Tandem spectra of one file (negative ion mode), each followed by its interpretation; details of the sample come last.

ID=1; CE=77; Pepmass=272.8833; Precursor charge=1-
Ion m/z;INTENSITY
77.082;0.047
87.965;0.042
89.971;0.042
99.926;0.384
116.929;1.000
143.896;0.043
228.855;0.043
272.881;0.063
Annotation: Likely inorganic or metal-containing ion. (p = 0.65). Observed at 18.4 min.

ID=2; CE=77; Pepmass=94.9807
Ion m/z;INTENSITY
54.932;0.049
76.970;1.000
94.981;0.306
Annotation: Ion CH3O3S-, likely [M-H]- of CH4O3S; structure open. This scan alone may not settle the call. (p = 0.78). Observed at 18.4 min.
Chance of each structure for CH4O3S [M-H]-: 0.29 Methanesulfonic acid, CS(=O)(=O)O | 0.05 C=S(=O)(O)O | 0.03 hydroxymethanesulfinic acid, O=S(O)CO | 0.63 none of these
Assigned peaks: 76.970: CHO2S- | 94.981: CH3O3S- precursor

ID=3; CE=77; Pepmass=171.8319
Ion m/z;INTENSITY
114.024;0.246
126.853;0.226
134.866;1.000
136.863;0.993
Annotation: Likely inorganic or metal-containing ion. (p = 0.80). Observed at 18.4 min.

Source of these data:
Acquired on: Thermo Orbitrap Exploris 240
Run type: pooled QC
Run details: material: Bacterial cells
Project: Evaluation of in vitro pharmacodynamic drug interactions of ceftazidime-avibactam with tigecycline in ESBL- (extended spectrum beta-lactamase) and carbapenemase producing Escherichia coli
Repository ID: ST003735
